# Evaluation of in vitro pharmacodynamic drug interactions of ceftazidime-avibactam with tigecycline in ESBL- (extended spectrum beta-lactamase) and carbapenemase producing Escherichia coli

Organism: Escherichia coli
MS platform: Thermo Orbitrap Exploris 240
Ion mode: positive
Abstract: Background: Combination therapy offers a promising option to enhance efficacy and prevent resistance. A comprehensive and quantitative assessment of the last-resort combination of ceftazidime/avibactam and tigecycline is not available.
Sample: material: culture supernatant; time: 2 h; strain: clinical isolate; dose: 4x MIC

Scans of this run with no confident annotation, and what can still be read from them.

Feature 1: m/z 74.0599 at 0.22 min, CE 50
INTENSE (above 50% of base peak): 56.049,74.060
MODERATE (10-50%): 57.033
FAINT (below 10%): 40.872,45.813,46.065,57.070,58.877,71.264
C3H8NO+; most likely C3H7NO as [M+H]+. No structure assigned.
Candidates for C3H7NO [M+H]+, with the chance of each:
Aminoacetone, CC(=O)CN (0.39)
Propanamide, CCC(N)=O (0.09)
2-aminoprop-2-en-1-ol, C=C(N)CO (0.03)
something else (0.49)
Assigned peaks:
46.065 C2H8N+ (loss of CO)
56.049 C3H6N+ (loss of H2O)
57.033 C3H5O+ (loss of NH3)
74.060 C3H8NO+ (precursor)

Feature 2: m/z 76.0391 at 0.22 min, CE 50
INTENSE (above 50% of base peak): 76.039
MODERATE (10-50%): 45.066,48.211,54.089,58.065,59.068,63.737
Tentative composition C2H6NO2+. Much of the strong signal is not assigned to this ion.

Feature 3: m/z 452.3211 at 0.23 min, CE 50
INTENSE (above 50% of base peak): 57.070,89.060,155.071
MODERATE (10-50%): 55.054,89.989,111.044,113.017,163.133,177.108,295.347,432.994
[M+NH4]+ of C22H42O8; probably Bis[2-(2-butoxyethoxy)ethyl] hexandioate, CCCCOCCOCCOC(=O)CCCCC(=O)OCCOCCOCCCC or a near isomer.
Candidates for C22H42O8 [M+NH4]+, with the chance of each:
Bis[2-(2-butoxyethoxy)ethyl] hexandioate, CCCCOCCOCCOC(=O)CCCCC(=O)OCCOCCOCCCC (0.39)
something else (0.61)
Assigned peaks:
55.054 C4H7+
57.070 C4H9+
89.060 C4H9O2+
111.044 C6H7O2+
155.071 C8H11O3+
163.133 C8H19O3+

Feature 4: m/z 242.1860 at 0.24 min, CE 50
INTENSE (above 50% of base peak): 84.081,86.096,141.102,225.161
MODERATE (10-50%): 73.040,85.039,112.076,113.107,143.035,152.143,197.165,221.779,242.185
C12H24N3O2+; most likely C12H23N3O2 as [M+H]+. No structure assigned.
Candidates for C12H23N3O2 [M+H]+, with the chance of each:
3-(4-aminobutyl)-6-(2-methylpropyl)piperazine-2,5-dione, CC(C)CC1NC(=O)C(CCCCN)NC1=O (0.34)
3-(4-aminobutyl)-6-[(2S)-butan-2-yl]piperazine-2,5-dione, CCC(C)C1NC(=O)C(CCCCN)NC1=O (in silico) (0.12)
something else (0.54)
Assigned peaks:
73.040 C2H5N2O+
84.081 C5H10N+
85.039 C3H5N2O+
86.096 C5H12N+
112.076 C6H10NO+
113.107 C6H13N2+
141.102 C7H13N2O+
152.143 C10H18N+ (loss of C2H6N2O2)
197.165 C11H21N2O+ (loss of CH3NO)
242.185 C12H24N3O2+ (precursor)

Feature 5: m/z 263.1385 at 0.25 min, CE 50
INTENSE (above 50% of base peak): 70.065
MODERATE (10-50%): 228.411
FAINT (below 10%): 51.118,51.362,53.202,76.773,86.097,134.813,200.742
C14H19N2O3+; most likely C14H18N2O3 as [M+H]+. No structure assigned.
Candidates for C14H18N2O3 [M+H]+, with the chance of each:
Prolylyphenylalanine, O=C(O)C(Cc1ccccc1)NC(=O)C1CCCN1 (0.30)
something else (0.70)
Assigned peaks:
70.065 C4H8N+
86.097 C5H12N+

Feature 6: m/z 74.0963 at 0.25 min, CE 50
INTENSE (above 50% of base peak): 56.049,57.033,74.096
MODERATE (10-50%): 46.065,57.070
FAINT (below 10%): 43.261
C4H12N+; most likely C4H11N as [M+H]+. No structure assigned. The spectrum may be mixed.

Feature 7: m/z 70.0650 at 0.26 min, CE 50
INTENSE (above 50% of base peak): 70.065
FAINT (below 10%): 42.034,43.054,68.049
The ion is C4H8N+. Possibly formed in the source.
Assigned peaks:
42.034 C2H4N+ (loss of C2H4)
43.054 C3H7+ (loss of HCN)
70.065 C4H8N+ (precursor)

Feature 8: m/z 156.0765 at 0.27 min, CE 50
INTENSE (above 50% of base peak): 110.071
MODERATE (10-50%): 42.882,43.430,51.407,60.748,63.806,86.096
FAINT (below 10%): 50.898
C6H10N3O2+; most likely C6H9N3O2 as [M+H]+. No structure assigned.
Candidates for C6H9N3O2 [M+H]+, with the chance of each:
histidine, NC(Cc1c[nH]cn1)C(=O)O (0.37)
3-(1-Pyrazolyl)-alanine, NC(Cn1cccn1)C(=O)O (0.03)
Cc1ncc(N)n1CC(=O)O (in silico) (0.03)
something else (0.57)
Assigned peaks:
110.071 C5H8N3+ (loss of CH2O2)

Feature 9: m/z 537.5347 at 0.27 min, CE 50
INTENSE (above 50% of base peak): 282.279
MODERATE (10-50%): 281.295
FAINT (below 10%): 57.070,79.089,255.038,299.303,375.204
Tentatively N-[2-(hexadecanoylamino)ethyl]hexadecanamide, CCCCCCCCCCCCCCCC(=O)NCCNC(=O)CCCCCCCCCCCCCCC or a related isomer (C34H68N2O2, [M+H]+). Likely class: Fatty Acyls.
Candidates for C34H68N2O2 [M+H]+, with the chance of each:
N-[2-(hexadecanoylamino)ethyl]hexadecanamide, CCCCCCCCCCCCCCCC(=O)NCCNC(=O)CCCCCCCCCCCCCCC (0.42)
2-hexyl-N-[2-(2-hexyldecanoylamino)ethyl]decanamide, CCCCCCCCC(CCCCCC)C(=O)NCCNC(=O)C(CCCCCC)CCCCCCCC (0.04)
something else (0.54)
Assigned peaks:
281.295 C18H37N2+
282.279 C18H36NO+

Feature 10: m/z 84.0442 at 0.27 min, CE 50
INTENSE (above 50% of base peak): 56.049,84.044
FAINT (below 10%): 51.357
C4H6NO+; most likely C4H5NO as [M+H]+. No structure assigned. A better scan would help confirm this. The spectrum may be mixed.
Assigned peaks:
56.049 C3H6N+ (loss of CO)
84.044 C4H6NO+ (precursor)

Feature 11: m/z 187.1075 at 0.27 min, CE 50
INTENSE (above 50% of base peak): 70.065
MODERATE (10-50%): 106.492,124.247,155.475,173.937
The ion is C8H15N2O3+. A better scan would help confirm this.
Candidates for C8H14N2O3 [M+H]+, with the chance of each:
Alanyl-proline, CC(N)C(=O)N1CCCC1C(=O)O (0.09)
Methyl prolylglycinate, COC(=O)CNC(=O)C1CCCN1 (0.05)
something else (0.86)
Assigned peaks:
70.065 C4H8N+

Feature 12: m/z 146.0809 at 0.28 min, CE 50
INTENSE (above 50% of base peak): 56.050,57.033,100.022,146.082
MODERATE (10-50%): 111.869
C6H12NO3+; most likely C6H11NO3 as [M+H]+. No structure assigned.
Assigned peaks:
56.050 C3H6N+ (loss of C3H6O3)
57.033 C3H5O+ (loss of C3H7NO2)
146.082 C6H12NO3+ (precursor)

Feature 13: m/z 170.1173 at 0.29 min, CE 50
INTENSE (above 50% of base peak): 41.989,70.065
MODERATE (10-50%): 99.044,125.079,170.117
C9H16NO2+; most likely C9H15NO2 as [M+H]+. No structure assigned.
Assigned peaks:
70.065 C4H8N+
99.044 C5H7O2+ (loss of C4H9N)
170.117 C9H16NO2+ (precursor)

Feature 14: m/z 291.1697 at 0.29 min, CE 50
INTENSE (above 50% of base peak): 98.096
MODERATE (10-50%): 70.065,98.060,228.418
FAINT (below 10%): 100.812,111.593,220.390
Tentatively ethyl piperidinoacetylaminobenzoate, CCOC(=O)c1ccc(NC(=O)CN2CCCCC2)cc1 or a related isomer (C16H22N2O3, [M+H]+). Likely class: Benzene and substituted derivatives.
Candidates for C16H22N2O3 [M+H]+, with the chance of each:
ethyl piperidinoacetylaminobenzoate, CCOC(=O)c1ccc(NC(=O)CN2CCCCC2)cc1 (0.38)
CN1CCCCC1C(=O)NC(Cc1ccccc1)C(=O)O (0.05)
something else (0.57)
Assigned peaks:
70.065 C4H8N+
98.060 C5H8NO+
98.096 C6H12N+

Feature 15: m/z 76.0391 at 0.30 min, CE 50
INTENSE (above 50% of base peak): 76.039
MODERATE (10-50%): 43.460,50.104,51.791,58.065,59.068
Tentative composition C2H6NO2+. Much of the strong signal is not assigned to this ion.

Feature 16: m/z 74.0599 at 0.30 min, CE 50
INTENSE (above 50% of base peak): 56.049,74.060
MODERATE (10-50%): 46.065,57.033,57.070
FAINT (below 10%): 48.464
C3H8NO+; most likely C3H7NO as [M+H]+. No structure assigned.
Candidates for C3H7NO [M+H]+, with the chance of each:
Aminoacetone, CC(=O)CN (0.39)
Propanamide, CCC(N)=O (0.09)
2-aminoprop-2-en-1-ol, C=C(N)CO (0.03)
something else (0.49)
Assigned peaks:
46.065 C2H8N+ (loss of CO)
56.049 C3H6N+ (loss of H2O)
57.033 C3H5O+ (loss of NH3)
74.060 C3H8NO+ (precursor)

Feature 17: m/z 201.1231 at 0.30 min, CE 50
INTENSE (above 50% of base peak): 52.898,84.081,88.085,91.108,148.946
Tentative composition C9H17N2O3+. A better scan would help confirm this. Much of the strong signal is not assigned to this ion.

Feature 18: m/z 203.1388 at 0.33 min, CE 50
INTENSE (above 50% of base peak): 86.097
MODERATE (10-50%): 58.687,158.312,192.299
C9H19N2O3+; most likely C9H18N2O3 as [M+H]+. No structure assigned. Likely class: Carboxylic acids and derivatives. A better scan would help confirm this.
Candidates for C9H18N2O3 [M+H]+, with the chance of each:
Ala-Leu, CC(C)CC(NC(=O)C(C)N)C(=O)O (0.48)
Ala-Ile, CCC(C)C(NC(=O)C(C)N)C(=O)O (0.09)
something else (0.43)
Assigned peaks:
86.097 C5H12N+

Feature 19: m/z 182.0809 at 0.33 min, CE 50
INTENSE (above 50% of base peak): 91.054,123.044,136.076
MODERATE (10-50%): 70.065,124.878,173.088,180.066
Tentatively Tyrosine, NC(Cc1ccc(O)cc1)C(=O)O (C9H11NO3, [M+H]+).
Candidates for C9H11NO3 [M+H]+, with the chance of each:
Tyrosine, NC(Cc1ccc(O)cc1)C(=O)O (0.52)
something else (0.48)
Assigned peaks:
70.065 C4H8N+
91.054 C7H7+ (loss of C2H5NO3)
123.044 C7H7O2+ (loss of C2H5NO)
136.076 C8H10NO+ (loss of CH2O2)

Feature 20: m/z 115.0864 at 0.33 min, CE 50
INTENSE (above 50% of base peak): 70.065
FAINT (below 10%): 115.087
The ion is C5H11N2O+. A better scan would help confirm this.
Candidates, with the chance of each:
3-aminopiperidin-2-one, NC1CCCNC1=O as [M+H]+ (0.31)
Ornithine, NCCCC(N)C(=O)O as [M+H-H2O]+ (0.25)
prolinamide, NC(=O)C1CCCN1 as [M+H]+ (0.06)
something else (0.38)
Assigned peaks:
70.065 C4H8N+ (loss of CH3NO)
115.087 C5H11N2O+ (precursor)

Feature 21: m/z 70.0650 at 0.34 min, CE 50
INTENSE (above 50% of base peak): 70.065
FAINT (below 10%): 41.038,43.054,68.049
The ion is C4H8N+.
Assigned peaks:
41.038 C3H5+ (loss of CH3N)
43.054 C3H7+ (loss of HCN)
70.065 C4H8N+ (precursor)

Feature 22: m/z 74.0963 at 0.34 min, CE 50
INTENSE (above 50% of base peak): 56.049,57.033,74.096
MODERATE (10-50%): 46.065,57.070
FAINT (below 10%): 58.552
C4H12N+; most likely C4H11N as [M+H]+. No structure assigned. The spectrum may be mixed.

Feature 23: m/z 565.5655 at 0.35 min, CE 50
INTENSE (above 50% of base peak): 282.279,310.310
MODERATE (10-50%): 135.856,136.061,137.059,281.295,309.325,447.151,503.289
Tentatively N-[2-(hexadecanoylamino)ethyl]octadecanamide, CCCCCCCCCCCCCCCCCC(=O)NCCNC(=O)CCCCCCCCCCCCCCC or a related isomer (C36H72N2O2, [M+H]+).
Candidates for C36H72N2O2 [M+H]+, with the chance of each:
N-[2-(hexadecanoylamino)ethyl]octadecanamide, CCCCCCCCCCCCCCCCCC(=O)NCCNC(=O)CCCCCCCCCCCCCCC (0.41)
something else (0.59)
Assigned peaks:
137.059 C8H9O2+
281.295 C18H37N2+
282.279 C18H36NO+
309.325 C20H41N2+
310.310 C20H40NO+

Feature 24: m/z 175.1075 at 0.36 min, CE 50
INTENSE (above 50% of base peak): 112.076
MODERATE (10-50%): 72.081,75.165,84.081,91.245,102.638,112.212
C7H15N2O3+; most likely C7H14N2O3 as [M+H]+. No structure assigned. Likely class: Carboxylic acids and derivatives.
Candidates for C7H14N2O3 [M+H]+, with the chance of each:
N-epsilon-Formyl-L-lysine, NC(CCCCNC=O)C(=O)O (0.13)
something else (0.87)
Assigned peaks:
72.081 C4H10N+
84.081 C5H10N+ (loss of C2H5NO3)
112.076 C6H10NO+ (loss of CH5NO2)

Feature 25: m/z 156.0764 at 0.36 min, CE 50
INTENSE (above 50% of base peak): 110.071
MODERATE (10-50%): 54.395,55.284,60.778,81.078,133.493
Tentatively histidine, NC(Cc1c[nH]cn1)C(=O)O (C6H9N3O2, [M+H]+). Likely class: Carboxylic acids and derivatives. A better scan would help confirm this.
Candidates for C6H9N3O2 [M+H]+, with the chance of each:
histidine, NC(Cc1c[nH]cn1)C(=O)O (0.70)
something else (0.30)
Assigned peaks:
110.071 C5H8N3+ (loss of CH2O2)
